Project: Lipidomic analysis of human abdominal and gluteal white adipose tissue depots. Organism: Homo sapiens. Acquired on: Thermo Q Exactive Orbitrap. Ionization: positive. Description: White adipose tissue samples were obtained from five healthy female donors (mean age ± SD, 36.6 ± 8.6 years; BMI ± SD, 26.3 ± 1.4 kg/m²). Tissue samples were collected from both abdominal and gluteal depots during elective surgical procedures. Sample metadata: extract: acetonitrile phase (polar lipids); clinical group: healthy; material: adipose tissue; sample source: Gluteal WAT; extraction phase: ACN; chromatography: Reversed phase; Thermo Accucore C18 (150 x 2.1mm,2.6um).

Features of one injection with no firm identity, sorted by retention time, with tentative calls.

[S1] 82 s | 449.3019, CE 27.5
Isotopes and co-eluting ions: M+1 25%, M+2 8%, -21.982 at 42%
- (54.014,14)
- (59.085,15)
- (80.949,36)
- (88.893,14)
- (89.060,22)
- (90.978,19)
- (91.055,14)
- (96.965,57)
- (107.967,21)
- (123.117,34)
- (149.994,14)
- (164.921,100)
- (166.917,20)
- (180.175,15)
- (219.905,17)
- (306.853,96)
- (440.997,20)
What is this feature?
Tentative composition C28H42NaO3+. Another ion of the same compound would help confirm this. Some main peaks are unassigned, so the spectrum may be mixed.

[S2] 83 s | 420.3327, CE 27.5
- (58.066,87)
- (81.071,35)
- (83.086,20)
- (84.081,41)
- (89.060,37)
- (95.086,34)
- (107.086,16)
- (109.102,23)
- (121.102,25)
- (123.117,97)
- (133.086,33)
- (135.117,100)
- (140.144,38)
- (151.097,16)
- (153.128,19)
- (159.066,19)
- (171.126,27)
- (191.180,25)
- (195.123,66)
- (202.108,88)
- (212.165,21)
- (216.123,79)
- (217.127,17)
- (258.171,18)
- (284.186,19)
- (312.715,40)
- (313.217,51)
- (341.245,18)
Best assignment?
Formula candidates: C22H46NO6+ 0.80. If C22H46NO6+: fragment formulas: 216.123 C10H18NO4+, 212.165 C12H22NO2+, 202.108 C9H16NO4+, 195.123 C8H19O5+, 191.180 C14H23+, 159.066 C7H11O4+, 153.128 C10H17O+, 151.097 C6H15O4+, 135.117 C10H15+, 123.117 C9H15+, 121.102 C9H13+, 109.102 C8H13+, 107.086 C8H11+, 95.086 C7H11+, 83.086 C6H11+, 81.071 C6H9+. The spectrum may be mixed.

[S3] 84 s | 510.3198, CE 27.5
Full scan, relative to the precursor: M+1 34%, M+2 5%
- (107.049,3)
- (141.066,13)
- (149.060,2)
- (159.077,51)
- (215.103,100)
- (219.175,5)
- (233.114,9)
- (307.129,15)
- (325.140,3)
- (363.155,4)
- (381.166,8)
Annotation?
Ion C26H44N3O7+, likely [M+NH4]+ of C26H40N2O7; structure open. (p = 0.74).
Candidates for C26H40N2O7 [M+NH4]+, with the chance of each: 15% CCC(=O)OCCNC(=O)C(=O)NCCOC(=O)CCc1cc(C(C)(C)C)c(O)c(C(C)(C)C)c1 (in silico) | 85% other
Annotated peaks: 141.066 C6H9N2O2+ | 159.077 C6H11N2O3+ | 215.103 C9H15N2O4+ | 219.175 C15H23O+ | 233.114 C9H17N2O5+ | 307.129 C15H19N2O5+ | 381.166 C18H25N2O7+

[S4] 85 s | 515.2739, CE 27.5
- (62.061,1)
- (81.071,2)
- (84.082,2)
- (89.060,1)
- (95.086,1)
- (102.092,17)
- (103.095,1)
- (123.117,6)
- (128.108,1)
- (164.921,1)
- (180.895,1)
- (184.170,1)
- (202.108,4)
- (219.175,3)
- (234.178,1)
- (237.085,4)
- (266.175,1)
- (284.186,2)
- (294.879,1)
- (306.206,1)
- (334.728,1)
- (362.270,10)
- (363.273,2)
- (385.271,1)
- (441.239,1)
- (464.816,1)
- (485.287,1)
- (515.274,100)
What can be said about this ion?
Tentative composition C26H40N2NaO7+. Another ion of the same compound would help confirm this. (p = 0.72) The spectrum may be mixed.
Annotated peaks: 62.061 C2H8NO+ | 81.071 C6H9+ | 84.082 C5H10N+ | 102.092 C5H12NO+ | 123.117 C9H15+ | 128.108 C7H14NO+ | 184.170 C11H22NO+ | 202.108 C9H16NO4+ | 219.175 C15H23O+ | 237.085 C9H14N2NaO4+ | 284.186 C15H26NO4+ | 362.270 C22H36NO3+ | 385.271 C20H37N2O5+ | 515.274 C26H40N2NaO7+ (precursor)

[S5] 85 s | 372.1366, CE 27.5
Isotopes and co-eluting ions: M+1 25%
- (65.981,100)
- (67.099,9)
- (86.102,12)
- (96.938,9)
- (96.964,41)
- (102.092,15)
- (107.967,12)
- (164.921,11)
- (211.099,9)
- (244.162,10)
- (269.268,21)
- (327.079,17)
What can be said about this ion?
Neutral losses: C2H7N to 327.079. By mass alone: 102.092 C5H12NO+.

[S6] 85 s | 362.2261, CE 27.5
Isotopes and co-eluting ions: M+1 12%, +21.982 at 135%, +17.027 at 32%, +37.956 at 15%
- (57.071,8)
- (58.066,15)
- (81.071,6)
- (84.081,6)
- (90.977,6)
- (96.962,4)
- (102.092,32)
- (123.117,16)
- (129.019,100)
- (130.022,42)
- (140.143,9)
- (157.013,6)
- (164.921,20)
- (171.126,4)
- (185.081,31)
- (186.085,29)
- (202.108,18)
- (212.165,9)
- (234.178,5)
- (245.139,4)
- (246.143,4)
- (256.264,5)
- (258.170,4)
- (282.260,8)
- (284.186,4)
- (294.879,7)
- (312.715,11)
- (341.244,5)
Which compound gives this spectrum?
The ion is C18H33O7+. The selected precursor is its M+1 isotope peak.

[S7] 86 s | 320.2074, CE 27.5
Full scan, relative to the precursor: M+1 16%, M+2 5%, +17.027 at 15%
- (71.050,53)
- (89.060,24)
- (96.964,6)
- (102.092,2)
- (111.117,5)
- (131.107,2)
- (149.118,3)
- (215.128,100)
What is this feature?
Likely Tributyrin (C4:0), CCCC(=O)OCC(COC(=O)CCC)OC(=O)CCC (C15H26O6, [M+NH4]+). (p = 0.80).
Candidates for C15H26O6 [M+NH4]+, with the chance of each: 80% Tributyrin (C4:0), CCCC(=O)OCC(COC(=O)CCC)OC(=O)CCC | 4% 2,3-bis(2-methylpropanoyloxy)propyl 2-methylpropanoate, CC(C)C(=O)OCC(COC(=O)C(C)C)OC(=O)C(C)C | 16% other
Annotated peaks: 71.050 C4H7O+ (piece *C(=O)CCC) | 89.060 C4H9O2+ (piece *OC(=O)CCC) | 111.117 C8H15+ | 215.128 C11H19O4+

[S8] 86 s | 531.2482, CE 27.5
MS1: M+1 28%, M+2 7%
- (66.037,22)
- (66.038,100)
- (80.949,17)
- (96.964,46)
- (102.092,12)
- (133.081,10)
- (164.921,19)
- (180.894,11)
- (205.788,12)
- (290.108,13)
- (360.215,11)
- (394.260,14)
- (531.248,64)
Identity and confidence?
Tentative composition C26H40KN2O7+. Another ion of the same compound would help confirm this. Some main peaks are unassigned, so the spectrum may be mixed.

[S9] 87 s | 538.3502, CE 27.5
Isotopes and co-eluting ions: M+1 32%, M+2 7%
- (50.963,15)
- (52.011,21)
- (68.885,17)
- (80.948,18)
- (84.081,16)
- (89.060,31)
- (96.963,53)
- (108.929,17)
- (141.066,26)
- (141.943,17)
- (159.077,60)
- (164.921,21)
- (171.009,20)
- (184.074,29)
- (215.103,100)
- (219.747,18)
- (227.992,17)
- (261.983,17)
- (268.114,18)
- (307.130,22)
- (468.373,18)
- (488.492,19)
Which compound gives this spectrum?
By mass alone: 159.077 C6H11N2O3+, 141.066 C6H9N2O2+, 89.060 C4H9O2+, 84.081 C5H10N+. Possible markers: 89.060 (polyethylene glycol unit), 84.081 (lysine or pipecolate immonium).

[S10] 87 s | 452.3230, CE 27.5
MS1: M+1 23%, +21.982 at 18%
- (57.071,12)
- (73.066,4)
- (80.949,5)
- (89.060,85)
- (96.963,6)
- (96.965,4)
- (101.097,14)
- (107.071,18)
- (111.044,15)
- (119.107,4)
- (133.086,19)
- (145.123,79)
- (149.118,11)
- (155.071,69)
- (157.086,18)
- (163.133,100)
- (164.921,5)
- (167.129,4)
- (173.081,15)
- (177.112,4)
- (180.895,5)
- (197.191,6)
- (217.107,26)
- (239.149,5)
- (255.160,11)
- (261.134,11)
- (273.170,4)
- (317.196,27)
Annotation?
Likely Bis[2-(2-butoxyethoxy)ethyl] hexandioate, CCCCOCCOCCOC(=O)CCCCC(=O)OCCOCCOCCCC (C22H42O8, [M+NH4]+). (p = 0.72).
Candidates for C22H42O8 [M+NH4]+, with the chance of each: 72% Bis[2-(2-butoxyethoxy)ethyl] hexandioate, CCCCOCCOCCOC(=O)CCCCC(=O)OCCOCCOCCCC | 28% other
Annotated peaks: 57.071 C4H9+ (piece *CCCC) | 89.060 C4H9O2+ | 101.097 C6H13O+ (piece *CCOCCCC) | 107.071 C4H11O3+ | 111.044 C6H7O2+ | 119.107 C6H15O2+ (piece *OCCOCCCC) | 133.086 C6H13O3+ | 145.123 C8H17O2+ (piece *CCOCCOCCCC) | 149.118 C7H17O3+ | 155.071 C8H11O3+ | 157.086 C8H13O3+ | 163.133 C8H19O3+ (piece *OCCOCCOCCCC) | 173.081 C8H13O4+ | 177.112 C8H17O4+ | 197.191 C13H25O+ | 217.107 C10H17O5+ | 239.149 C10H23O6+

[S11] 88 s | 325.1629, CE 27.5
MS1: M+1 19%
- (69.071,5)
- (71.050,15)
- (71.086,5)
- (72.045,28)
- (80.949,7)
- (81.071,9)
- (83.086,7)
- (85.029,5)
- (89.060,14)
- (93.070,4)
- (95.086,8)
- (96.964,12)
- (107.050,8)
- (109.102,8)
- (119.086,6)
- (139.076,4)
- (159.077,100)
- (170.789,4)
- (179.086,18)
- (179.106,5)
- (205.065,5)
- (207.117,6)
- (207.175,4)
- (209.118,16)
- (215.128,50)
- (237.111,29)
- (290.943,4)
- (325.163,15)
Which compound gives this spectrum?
The ion is C15H26NaO6+.

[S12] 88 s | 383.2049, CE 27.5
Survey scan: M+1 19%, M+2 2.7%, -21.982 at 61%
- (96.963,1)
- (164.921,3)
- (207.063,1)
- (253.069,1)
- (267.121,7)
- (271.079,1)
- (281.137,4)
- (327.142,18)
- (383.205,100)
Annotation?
Likely Tributyl citrate, CCCCOC(=O)CC(O)(CC(=O)OCCCC)C(=O)OCCCC (C18H32O7, [M+Na]+). Likely class: Carboxylic acids and derivatives. (p = 0.88).
Candidates for C18H32O7 [M+Na]+, with the chance of each: 88% Tributyl citrate, CCCCOC(=O)CC(O)(CC(=O)OCCCC)C(=O)OCCCC | 6% tris(2-methylpropyl) 2-hydroxypropane-1,2,3-tricarboxylate, CC(C)COC(=O)CC(O)(CC(=O)OCC(C)C)C(=O)OCC(C)C | 6% other
Annotated peaks: 207.063 C9H12NaO4+ | 267.121 C12H20NaO5+ | 271.079 C10H16NaO7+ | 281.137 C13H22NaO5+ | 327.142 C14H24NaO7+ loss of C4H8 | 383.205 C18H32NaO7+ (precursor)

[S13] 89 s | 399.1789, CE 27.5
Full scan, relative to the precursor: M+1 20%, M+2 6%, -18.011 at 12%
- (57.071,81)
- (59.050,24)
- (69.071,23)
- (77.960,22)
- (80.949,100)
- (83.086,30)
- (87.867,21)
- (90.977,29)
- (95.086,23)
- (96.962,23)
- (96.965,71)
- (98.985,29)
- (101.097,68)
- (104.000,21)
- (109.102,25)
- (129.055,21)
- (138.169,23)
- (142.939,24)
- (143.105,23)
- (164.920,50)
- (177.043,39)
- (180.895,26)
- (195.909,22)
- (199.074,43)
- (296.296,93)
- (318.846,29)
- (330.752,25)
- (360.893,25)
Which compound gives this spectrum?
The ion is C18H32KO7+. Another ion of the same compound would help confirm this. Some main peaks are unassigned, so the spectrum may be mixed.

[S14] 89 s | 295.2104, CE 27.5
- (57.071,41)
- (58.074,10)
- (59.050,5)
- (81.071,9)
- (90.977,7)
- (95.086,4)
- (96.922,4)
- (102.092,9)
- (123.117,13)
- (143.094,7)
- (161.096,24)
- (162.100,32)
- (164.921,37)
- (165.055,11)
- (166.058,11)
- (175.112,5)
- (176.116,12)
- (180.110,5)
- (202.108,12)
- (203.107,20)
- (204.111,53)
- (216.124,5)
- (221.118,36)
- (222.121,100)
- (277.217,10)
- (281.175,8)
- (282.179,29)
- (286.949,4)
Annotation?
The ion is C17H28NO3+. The selected precursor is its M+1 isotope peak. The spectrum may be mixed.

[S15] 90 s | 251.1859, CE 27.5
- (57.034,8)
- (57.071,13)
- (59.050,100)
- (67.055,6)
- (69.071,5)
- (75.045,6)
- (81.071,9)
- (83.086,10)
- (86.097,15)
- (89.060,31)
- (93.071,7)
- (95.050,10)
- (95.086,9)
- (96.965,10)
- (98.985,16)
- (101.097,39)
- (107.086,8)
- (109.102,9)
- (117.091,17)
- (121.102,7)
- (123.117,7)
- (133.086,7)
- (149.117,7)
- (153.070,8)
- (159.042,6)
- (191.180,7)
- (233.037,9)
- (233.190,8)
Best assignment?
By mass alone: 149.117 C7H17O3+, 133.086 C6H13O3+, 117.091 C6H13O2+, 101.097 C6H13O+, 89.060 C4H9O2+, 86.097 C5H12N+, 75.045 C3H7O2+. Possible markers: 89.060 (polyethylene glycol unit). The spectrum may be mixed.
